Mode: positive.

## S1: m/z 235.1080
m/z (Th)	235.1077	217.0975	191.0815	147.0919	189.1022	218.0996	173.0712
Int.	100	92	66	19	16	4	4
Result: [M+H]+ of C12H14N2O3; best candidate, uncertain: 4-(2-hydroxyethyl)-6,7-dimethyl-1H-quinoxaline-2,3-dione, Cc1cc2[nH]c(=O)c(=O)n(CCO)c2cc1C. Observed at 2.9 min.
Chance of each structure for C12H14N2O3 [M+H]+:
- 4-(2-hydroxyethyl)-6,7-dimethyl-1H-quinoxaline-2,3-dione, Cc1cc2[nH]c(=O)c(=O)n(CCO)c2cc1C, p=56%
- not listed, p=44%
Peak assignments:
- 147.0919 = C9H11N2+ loss of C3H4O3
- 173.0712 = C10H9N2O+ loss of C2H6O2
- 189.1022 = C11H13N2O+ loss of CH2O2
- 191.0815 = C10H11N2O2+ loss of C2H4O
- 217.0975 = C12H13N2O2+ loss of H2O
- 235.1077 = precursor

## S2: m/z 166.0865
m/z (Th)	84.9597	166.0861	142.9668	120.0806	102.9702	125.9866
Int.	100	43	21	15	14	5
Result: The ion is C9H12NO2+. Some main peaks are unassigned, so the spectrum may be mixed. Observed at 2.8 min.

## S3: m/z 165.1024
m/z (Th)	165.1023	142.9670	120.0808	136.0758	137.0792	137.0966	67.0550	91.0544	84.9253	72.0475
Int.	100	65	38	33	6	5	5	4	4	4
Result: Best ion formula, uncertain: C9H13N2O+. Observed at 2.8 min.
Chance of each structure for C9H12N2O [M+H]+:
- NC(=O)C(N)Cc1ccccc1, p=21%
- Kynuramine, NCCC(=O)c1ccccc1N, p=5%
- not listed, p=74%
Peak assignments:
- 67.0550 = C5H7+ loss of C4H6N2O
- 91.0544 = C7H7+ loss of C2H6N2O
- 120.0808 = C8H10N+ loss of CH3NO
- 136.0758 = C8H10NO+ loss of CH3N
- 165.1023 = precursor

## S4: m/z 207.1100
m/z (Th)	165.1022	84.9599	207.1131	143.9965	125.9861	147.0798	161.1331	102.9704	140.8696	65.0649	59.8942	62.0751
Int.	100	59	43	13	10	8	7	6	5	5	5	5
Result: Ion C11H15N2O2+, likely [M+H]+ of C11H14N2O2; structure open. Observed at 2.9 min.
Peak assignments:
- 147.0798 = C10H11O+ loss of CH4N2O
- 165.1022 = C9H13N2O+ loss of C2H2O
- 207.1131 = precursor

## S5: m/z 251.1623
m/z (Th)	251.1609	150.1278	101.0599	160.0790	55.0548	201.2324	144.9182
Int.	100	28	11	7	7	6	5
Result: Small ions: 101.0599 C5H9O2+, 55.0548 C4H7+. No formula scored well. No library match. Observed at 2.9 min.

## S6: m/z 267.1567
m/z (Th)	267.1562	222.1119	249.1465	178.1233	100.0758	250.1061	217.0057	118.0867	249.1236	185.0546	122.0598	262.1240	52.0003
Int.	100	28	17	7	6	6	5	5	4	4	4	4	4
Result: Precursor loses H2O to 249.1465. Small ions: 118.0867 C5H12NO2+, 100.0758 C5H10NO+. No formula scored well. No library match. Observed at 2.9 min.

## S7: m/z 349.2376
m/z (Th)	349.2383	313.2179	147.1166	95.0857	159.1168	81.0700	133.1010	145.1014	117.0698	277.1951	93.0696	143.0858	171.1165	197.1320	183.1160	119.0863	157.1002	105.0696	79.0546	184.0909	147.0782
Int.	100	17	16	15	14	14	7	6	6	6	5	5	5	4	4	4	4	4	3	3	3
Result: The ion is C21H33O4+. Observed at 2.9 min.
Peak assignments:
- 79.0546 = C6H7+
- 81.0700 = C6H9+
- 93.0696 = C7H9+
- 95.0857 = C7H11+
- 105.0696 = C8H9+
- 117.0698 = C9H9+
- 119.0863 = C9H11+
- 133.1010 = C10H13+
- 143.0858 = C11H11+
- 145.1014 = C11H13+
- 147.1166 = C11H15+
- 157.1002 = C12H13+
- 159.1168 = C12H15+
- 171.1165 = C13H15+
- 183.1160 = C14H15+
- 277.1951 = C21H25+ loss of H8O4
- 349.2383 = precursor

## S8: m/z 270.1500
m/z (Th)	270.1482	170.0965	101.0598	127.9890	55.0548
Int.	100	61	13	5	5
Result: Ion C17H20NO2+, likely [M]+ of C17H20NO2; structure open. Observed at 2.8 min.
Chance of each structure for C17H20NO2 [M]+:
- O=C(O)CCCC[n+]1ccc(Cc2ccccc2)cc1 (in silico), p=9%
- O=C(O)CCCC[n+]1cccc(Cc2ccccc2)c1 (in silico), p=8%
- not listed, p=83%
Peak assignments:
- 55.0548 = C4H7+
- 101.0598 = C5H9O2+
- 170.0965 = C12H12N+
- 270.1482 = precursor

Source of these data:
Species: Rattus
MS platform: Q Exactive
Study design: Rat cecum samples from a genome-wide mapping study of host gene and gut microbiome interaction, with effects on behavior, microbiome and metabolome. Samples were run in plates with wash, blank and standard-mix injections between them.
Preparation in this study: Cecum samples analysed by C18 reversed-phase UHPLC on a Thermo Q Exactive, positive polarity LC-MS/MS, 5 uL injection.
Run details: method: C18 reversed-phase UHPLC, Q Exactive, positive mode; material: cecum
Data set: SEED - Rat Cecum
MassIVE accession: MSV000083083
